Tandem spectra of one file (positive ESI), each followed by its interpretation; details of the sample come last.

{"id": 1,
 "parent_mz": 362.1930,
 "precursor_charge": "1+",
 "peaks": [[72.0812, 100, "C4H10N+"], [86.0966, 66, "C5H12N+"], [203.1037, 53, "C8H15N2O4+ loss of C7H13NO3"], [231.0981, 33, "C9H15N2O5+ loss of C6H13NO2"], [116.0710, 29, "C5H10NO2+"], [74.0604, 27, "C3H8NO+"], [150.0589, 25], [104.0531, 22], [265.0855, 21], [140.0711, 19, "C7H10NO2+"], [84.0446, 18, "C4H6NO+"], [132.1025, 17, "C6H14NO2+"], [215.1031, 17, "C9H15N2O4+ loss of C6H13NO3"], [169.0975, 15, "C8H13N2O2+ loss of C7H15NO5"], [185.0928, 15, "C8H13N2O3+ loss of C7H15NO4"], [171.0766, 15, "C7H11N2O3+ loss of C8H17NO4"], [70.0655, 13, "C4H8N+"], [102.0553, 12, "C4H8NO2+"], [187.1087, 12, "C8H15N2O3+ loss of C7H13NO4"], [110.0717, 10, "C5H8N3+"], [101.0713, 10, "C4H9N2O+"], [56.0501, 10, "C3H6N+"], [168.0657, 9, "C8H10NO3+ loss of C7H18N2O4"], [214.1194, 9, "C9H16N3O3+ loss of C6H12O4"], [169.1341, 8, "C9H17N2O+ loss of C6H11NO6"], [197.1292, 5, "C10H17N2O2+ loss of C5H11NO5"], [119.0821, 5, "C4H11N2O2+"], [247.0749, 4]]}
Annotation: Tentatively Thr-Glu-Ile, CCC(C)C(NC(=O)C(CCC(=O)O)NC(=O)C(N)C(C)O)C(=O)O or a related isomer (C15H27N3O7, [M+H]+). Confidence 0.52. Retention 73 s.

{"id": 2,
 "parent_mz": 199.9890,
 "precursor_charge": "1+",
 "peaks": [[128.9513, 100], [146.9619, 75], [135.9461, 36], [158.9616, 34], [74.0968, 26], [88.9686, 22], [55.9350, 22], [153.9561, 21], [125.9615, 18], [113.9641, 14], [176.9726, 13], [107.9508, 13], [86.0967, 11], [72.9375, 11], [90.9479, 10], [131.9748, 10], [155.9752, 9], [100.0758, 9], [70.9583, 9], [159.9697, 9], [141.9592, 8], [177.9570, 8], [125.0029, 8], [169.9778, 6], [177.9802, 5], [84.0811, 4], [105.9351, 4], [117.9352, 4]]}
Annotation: Likely inorganic or metal-containing ion. Confidence 0.80. Retention 74 s.

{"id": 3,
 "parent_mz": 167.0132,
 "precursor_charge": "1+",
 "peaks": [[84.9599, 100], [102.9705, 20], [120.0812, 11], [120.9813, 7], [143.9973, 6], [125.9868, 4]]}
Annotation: Reads as calcium adduct ion (CaC5H7N2O2+). Confidence 0.86. Retention 75 s.

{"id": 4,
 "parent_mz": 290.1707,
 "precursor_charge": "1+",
 "peaks": [[86.0967, 100, "C5H12N+"], [74.0604, 78, "C3H8NO+"], [120.0813, 67, "C8H10N+ loss of C4H14N2O5"], [159.0769, 42, "C6H11N2O3+ loss of C6H13NO2"], [72.0811, 41, "C4H10N+"], [84.0446, 39, "C4H6NO+"], [136.0764, 35, "C8H10NO+ loss of C4H14N2O4"], [131.0823, 35, "C5H11N2O2+ loss of C7H13NO3"], [84.0810, 33, "C5H10N+"], [143.1184, 28, "C7H15N2O+ loss of C5H9NO4"], [132.1027, 28, "C6H14NO2+ loss of C6H10N2O3"], [251.1372, 26], [189.1241, 25, "C8H17N2O3+ loss of C4H7NO2"], [70.0655, 25, "C4H8N+"], [129.1028, 20, "C6H13N2O+ loss of C6H11NO4"], [248.9010, 18], [84.9599, 17], [113.0712, 16, "C5H9N2O+ loss of C7H15NO4"], [60.0450, 16, "C2H6NO+"], [192.9116, 16], [130.0869, 16, "C6H12NO2+ loss of C6H12N2O3"], [130.0505, 16, "C5H8NO3+ loss of C7H16N2O2"], [56.0500, 15, "C3H6N+"], [147.1134, 15, "C6H15N2O2+ loss of C6H9NO3"], [121.0287, 9, "C7H5O2+ loss of C5H19N3O3"], [165.0187, 9], [266.9116, 8], [69.0703, 8, "C5H9+"]]}
Annotation: Likely formula C12H23N3O5 ([M+H]+, ion C12H24N3O5+). A better scan would help confirm this. Confidence 0.85. Retention 77 s.
Ranked candidates for C12H23N3O5 [M+H]+: 0.19 Thr-Gly-Ile, CCC(C)C(NC(=O)CNC(=O)C(N)C(C)O)C(=O)O | 0.81 something else

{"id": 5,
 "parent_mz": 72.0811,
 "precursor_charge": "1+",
 "peaks": [[72.0812, 100, "C4H10N+ precursor"], [55.0548, 71, "C4H7+ loss of NH3"], [57.0579, 23], [56.0581, 3]]}
Annotation: Best ion formula, uncertain: C4H10N+. Confidence 0.87. Retention 78 s.

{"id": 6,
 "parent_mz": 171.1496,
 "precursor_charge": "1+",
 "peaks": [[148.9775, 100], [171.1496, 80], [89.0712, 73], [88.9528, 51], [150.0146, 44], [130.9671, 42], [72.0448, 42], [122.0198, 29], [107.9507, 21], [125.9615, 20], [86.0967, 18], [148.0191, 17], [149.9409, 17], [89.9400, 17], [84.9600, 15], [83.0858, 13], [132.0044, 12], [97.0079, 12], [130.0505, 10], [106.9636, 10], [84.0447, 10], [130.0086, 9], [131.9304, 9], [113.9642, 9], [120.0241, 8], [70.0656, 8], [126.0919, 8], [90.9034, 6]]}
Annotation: Composition C9H19N2O+; not identified further. Some main peaks are unassigned, so the spectrum may be mixed. Retention 78 s.

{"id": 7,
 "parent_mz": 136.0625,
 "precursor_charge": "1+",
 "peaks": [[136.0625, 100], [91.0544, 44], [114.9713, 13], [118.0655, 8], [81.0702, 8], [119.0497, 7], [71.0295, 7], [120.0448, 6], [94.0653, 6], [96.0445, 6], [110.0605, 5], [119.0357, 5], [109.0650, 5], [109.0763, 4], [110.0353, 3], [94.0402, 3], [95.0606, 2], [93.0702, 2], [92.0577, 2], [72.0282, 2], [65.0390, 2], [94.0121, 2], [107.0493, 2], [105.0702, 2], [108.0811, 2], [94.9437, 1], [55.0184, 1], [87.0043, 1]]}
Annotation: Best ion formula, uncertain: C5H6N5+. Retention 78 s.

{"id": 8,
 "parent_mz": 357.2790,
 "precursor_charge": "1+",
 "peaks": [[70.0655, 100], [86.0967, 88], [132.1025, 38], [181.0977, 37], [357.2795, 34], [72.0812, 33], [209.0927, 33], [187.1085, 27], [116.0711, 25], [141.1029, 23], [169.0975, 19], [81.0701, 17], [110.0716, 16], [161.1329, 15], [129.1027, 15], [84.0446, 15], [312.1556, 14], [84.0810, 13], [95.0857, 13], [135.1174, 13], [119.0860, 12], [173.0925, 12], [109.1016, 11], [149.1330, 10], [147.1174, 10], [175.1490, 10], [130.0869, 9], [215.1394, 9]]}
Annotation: Low-mass fragments fit 161.1329 C12H17+, 149.1330 C11H17+, 147.1174 C11H15+, 141.1029 C7H13N2O+, 135.1174 C10H15+, 132.1025 C6H14NO2+, 130.0869 C6H12NO2+, 129.1027 C6H13N2O+, 119.0860 C9H11+, 116.0711 C5H10NO2+, 110.0716 C5H8N3+, 109.1016 C8H13+, 95.0857 C7H11+, 86.0967 C5H12N+, 84.0810 C5H10N+, 84.0446 C4H6NO+, 81.0701 C6H9+, 72.0812 C4H10N+, 70.0655 C4H8N+. Often a marker: 110.0716 (histidine immonium), 86.0967 (leucine or isoleucine immonium), 70.0655 (proline immonium); isomers are possible. Retention 78 s.

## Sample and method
Source: Mus musculus
Acquired on: Q-Exactive
Study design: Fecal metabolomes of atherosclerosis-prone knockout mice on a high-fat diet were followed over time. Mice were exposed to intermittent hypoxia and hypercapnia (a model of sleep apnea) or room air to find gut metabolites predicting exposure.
Material: feces
Title: assorted dataset
